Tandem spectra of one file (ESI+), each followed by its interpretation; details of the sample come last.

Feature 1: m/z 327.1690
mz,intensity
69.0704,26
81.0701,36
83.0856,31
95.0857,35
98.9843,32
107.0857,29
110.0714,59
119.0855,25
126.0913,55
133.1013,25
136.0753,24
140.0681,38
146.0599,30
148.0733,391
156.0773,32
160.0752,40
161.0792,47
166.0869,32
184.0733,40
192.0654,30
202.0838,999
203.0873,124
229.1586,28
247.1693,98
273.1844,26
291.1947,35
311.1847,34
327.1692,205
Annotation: Ion formula probably C17H24N2NaO3+. This ion alone may not settle the call. tR 166 s.

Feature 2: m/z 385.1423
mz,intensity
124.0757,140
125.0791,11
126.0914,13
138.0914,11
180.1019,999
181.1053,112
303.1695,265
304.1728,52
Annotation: Ranked ion formulas (unconfirmed): C17H25N2O6S+, score 0.21. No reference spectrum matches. tR 164 s.

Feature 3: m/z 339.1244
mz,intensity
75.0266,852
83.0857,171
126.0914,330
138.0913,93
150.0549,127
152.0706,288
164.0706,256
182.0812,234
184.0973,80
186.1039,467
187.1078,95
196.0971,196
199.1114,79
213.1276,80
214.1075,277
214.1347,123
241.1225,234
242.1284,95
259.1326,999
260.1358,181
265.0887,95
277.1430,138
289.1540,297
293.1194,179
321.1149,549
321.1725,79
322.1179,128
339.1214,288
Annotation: Mass differences fit H2O to 321.1149, CH2O2 to 293.1194. Ion formula probably C20H19O5+. This scan alone may not settle the call. tR 166 s.

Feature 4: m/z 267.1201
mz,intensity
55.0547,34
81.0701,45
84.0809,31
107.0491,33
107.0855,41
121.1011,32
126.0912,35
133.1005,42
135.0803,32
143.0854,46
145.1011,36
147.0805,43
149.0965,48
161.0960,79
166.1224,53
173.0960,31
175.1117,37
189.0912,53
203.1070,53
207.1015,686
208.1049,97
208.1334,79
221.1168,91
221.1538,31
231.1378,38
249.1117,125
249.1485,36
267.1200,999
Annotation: Ion formula probably C12H20NaO5+. This scan alone may not settle the call. tR 163 s.

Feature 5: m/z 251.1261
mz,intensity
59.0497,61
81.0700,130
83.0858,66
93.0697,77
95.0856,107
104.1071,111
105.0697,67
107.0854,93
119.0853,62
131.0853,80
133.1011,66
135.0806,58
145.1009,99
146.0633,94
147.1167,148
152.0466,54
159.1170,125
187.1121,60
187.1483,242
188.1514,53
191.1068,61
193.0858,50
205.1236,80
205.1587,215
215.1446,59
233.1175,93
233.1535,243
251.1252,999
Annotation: Mass differences fit C5H8O4 to 119.0853, C6H10O4 to 105.0697. Small ions: 159.1170 C12H15+, 147.1167 C11H15+, 145.1009 C11H13+, 131.0853 C10H11+, 107.0854 C8H11+, 104.1071 C5H14NO+, 95.0856 C7H11+, 81.0700 C6H9+. Formula: undetermined. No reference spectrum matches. tR 163 s.

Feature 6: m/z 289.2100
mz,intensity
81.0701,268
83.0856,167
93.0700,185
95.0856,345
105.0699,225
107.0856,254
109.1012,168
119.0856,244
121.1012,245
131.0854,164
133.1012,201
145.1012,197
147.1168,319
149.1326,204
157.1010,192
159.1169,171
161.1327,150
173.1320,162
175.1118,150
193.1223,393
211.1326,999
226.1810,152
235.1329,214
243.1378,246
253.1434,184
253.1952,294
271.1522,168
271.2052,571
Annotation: Small ions: 109.1012 C8H13+, 95.0856 C7H11+, 83.0856 C6H11+, 81.0701 C6H9+. Formula: undetermined. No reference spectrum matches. tR 165 s.

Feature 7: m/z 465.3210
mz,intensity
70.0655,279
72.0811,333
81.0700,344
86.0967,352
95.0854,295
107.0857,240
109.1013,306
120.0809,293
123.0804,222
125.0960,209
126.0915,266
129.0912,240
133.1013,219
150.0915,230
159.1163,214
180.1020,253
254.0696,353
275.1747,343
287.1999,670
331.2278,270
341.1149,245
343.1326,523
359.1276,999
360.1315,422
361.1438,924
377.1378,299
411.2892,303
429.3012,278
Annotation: Mass differences fit 2 H2O to 429.3012, 3 H2O to 411.2892. Small ions: 120.0809 C8H10N+, 109.1013 C8H13+, 107.0857 C8H11+, 95.0854 C7H11+, 86.0967 C5H12N+, 81.0700 C6H9+, 72.0811 C4H10N+, 70.0655 C4H8N+. Formula: undetermined. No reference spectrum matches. tR 164 s.

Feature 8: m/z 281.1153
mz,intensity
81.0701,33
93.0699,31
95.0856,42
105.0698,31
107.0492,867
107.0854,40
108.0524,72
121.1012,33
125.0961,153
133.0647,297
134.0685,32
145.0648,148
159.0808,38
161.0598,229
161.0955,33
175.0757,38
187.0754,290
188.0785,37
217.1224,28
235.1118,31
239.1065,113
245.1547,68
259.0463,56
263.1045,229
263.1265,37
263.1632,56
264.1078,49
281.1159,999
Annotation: Mass differences fit H2O to 263.1045, C2H2O to 239.1065. Composition C18H17O3+; not identified further. tR 166 s.
Ranked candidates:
Enterolactone, O=C1OCC(Cc2cccc(O)c2)C1Cc1cccc(O)c1 as [M+H-H2O]+, p=0.24
O=CC(=Cc1ccc(O)cc1)CC=Cc1ccc(O)cc1 as [M+H]+, p=0.09
none of these, p=0.67

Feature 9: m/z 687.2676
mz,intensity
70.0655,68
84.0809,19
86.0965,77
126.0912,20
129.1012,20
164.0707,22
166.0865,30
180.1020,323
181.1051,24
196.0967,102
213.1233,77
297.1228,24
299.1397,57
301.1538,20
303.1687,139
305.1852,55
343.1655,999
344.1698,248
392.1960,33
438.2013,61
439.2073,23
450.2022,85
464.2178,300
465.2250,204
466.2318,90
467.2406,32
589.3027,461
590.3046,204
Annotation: Ion formula probably C33H43N4O10S+. tR 163 s.

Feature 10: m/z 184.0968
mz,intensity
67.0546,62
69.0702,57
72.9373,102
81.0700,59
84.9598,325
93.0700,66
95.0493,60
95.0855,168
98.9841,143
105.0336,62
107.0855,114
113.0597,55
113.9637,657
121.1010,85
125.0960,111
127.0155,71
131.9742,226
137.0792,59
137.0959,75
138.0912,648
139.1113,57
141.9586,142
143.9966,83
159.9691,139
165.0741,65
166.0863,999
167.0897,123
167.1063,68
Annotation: Mass differences fit H2O to 166.0863, CH2O2 to 138.0912. Likely formula C9H13NO3 ([M+H]+, ion C9H14NO3+). tR 168 s.

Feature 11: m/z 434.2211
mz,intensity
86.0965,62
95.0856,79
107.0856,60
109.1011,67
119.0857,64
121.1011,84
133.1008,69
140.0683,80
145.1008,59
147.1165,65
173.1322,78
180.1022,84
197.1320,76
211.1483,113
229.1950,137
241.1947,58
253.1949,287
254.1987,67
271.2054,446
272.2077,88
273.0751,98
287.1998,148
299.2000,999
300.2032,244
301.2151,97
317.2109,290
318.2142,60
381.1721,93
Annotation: Small ions: 173.1322 C13H17+, 147.1165 C11H15+, 133.1008 C10H13+, 119.0857 C9H11+, 109.1011 C8H13+, 107.0856 C8H11+, 95.0856 C7H11+, 86.0965 C5H12N+. Formula: undetermined. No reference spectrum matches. tR 167 s.

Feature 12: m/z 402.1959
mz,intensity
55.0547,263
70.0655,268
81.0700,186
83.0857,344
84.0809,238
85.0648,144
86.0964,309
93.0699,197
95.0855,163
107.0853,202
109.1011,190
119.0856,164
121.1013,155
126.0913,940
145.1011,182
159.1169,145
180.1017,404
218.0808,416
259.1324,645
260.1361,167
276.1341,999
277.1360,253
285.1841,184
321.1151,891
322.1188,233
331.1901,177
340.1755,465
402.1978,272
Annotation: Small ions: 109.1011 C8H13+, 107.0853 C8H11+, 93.0699 C7H9+, 86.0964 C5H12N+, 84.0809 C5H10N+, 83.0857 C6H11+, 70.0655 C4H8N+, 55.0547 C4H7+. Ranked ion formulas (unconfirmed): C19H32NO6S+, score 0.21. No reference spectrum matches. tR 165 s.

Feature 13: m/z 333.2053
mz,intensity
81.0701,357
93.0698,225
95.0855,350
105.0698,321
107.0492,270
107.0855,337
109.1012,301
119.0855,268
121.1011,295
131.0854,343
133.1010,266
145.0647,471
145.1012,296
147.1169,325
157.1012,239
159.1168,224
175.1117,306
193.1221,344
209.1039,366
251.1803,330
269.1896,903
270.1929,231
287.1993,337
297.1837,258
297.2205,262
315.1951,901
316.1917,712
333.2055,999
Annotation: Mass differences fit H2O to 315.1951, 2 H2O to 297.1837, CH2O2 to 287.1993, CH2O2 + H2O to 269.1896. Likely formula C20H28O4 ([M+H]+, ion C20H29O4+). tR 163 s.
Ranked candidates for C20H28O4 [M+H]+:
Marrubiin, CC1CC2OC(=O)C3(C)CCCC(C)(C23)C1(O)CCc1ccoc1, p=0.18
none of these, p=0.82

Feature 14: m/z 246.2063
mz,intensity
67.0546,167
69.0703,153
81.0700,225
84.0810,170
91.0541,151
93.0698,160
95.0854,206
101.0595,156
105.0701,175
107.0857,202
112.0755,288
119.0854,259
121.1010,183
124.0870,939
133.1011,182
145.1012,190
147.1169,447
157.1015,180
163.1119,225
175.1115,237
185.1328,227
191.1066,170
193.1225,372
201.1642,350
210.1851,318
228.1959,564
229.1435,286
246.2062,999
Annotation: Mass differences fit H2O to 228.1959, 2 H2O to 210.1851. Ion formula probably C13H28NO3+. tR 165 s.

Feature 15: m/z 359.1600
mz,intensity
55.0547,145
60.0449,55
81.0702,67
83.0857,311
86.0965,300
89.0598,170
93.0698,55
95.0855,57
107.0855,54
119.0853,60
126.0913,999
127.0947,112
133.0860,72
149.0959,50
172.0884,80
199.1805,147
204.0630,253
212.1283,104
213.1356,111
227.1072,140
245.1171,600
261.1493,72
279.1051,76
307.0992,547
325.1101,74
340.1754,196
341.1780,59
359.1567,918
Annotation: Small ions: 119.0853 C9H11+, 95.0855 C7H11+, 89.0598 C4H9O2+, 86.0965 C5H12N+, 83.0857 C6H11+, 81.0702 C6H9+, 60.0449 C2H6NO+, 55.0547 C4H7+. Formula: undetermined. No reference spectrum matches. tR 162 s.

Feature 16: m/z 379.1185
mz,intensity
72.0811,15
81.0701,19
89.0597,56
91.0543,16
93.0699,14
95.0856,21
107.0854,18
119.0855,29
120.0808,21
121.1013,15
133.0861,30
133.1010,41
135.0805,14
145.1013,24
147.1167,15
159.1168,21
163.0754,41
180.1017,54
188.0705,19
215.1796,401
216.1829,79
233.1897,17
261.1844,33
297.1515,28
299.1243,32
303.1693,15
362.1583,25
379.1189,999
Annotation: Ion formula probably C17H24NaO6S+. This scan alone may not settle the call. tR 166 s.

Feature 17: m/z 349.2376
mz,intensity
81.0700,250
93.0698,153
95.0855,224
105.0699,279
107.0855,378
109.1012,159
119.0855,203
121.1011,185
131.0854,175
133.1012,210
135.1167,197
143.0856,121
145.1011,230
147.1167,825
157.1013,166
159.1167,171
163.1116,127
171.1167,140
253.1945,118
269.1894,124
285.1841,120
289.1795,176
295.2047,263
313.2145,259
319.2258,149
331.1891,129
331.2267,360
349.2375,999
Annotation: Mass differences fit H2O to 331.2267, CH2O to 319.2258, 3 H2O to 295.2047. [M+H]+ of C21H32O4; a weak lead is Alfadolone, CC12CC(=O)C3C(CCC4CC(O)CCC43C)C1CCC2C(=O)CO or something close to it. tR 167 s.
Ranked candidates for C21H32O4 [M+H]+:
Alfadolone, CC12CC(=O)C3C(CCC4CC(O)CCC43C)C1CCC2C(=O)CO, p=0.46
CC(=O)C1(O)CCC2C3CCC4CC(O)CCC4(C)C3C(=O)CC21C, p=0.20
CC(=O)C1CCC2C3CCC4CC(O)C(O)CC4(C)C3C(=O)CC12C, p=0.07
none of these, p=0.27

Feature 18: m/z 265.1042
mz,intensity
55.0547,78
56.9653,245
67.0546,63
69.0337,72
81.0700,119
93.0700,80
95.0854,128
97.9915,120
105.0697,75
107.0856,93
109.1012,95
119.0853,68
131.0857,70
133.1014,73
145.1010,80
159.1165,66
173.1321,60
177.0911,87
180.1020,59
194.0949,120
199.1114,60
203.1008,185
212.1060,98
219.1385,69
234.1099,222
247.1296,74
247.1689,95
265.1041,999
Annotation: Small ions: 133.1014 C10H13+, 109.1012 C8H13+, 107.0856 C8H11+, 105.0697 C8H9+, 95.0854 C7H11+, 93.0700 C7H9+, 81.0700 C6H9+, 55.0547 C4H7+. Formula: undetermined. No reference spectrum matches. tR 167 s.

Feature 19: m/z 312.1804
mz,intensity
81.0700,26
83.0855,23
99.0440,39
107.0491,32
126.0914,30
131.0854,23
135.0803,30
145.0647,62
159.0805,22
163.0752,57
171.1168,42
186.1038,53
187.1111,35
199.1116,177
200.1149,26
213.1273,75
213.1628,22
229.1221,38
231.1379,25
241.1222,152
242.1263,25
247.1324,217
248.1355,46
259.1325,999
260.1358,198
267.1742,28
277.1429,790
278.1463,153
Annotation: Mass differences fit H2O + NH3 to 277.1429. Ion formula probably C16H26NO5+. tR 168 s.

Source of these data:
Organism or sample type: Rattus norvegicus
MS platform: Q Exactive
Preparation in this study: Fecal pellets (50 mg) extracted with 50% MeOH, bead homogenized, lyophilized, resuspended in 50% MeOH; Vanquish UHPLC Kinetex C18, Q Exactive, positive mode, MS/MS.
Material: feces
Data set: ONR RatStudy
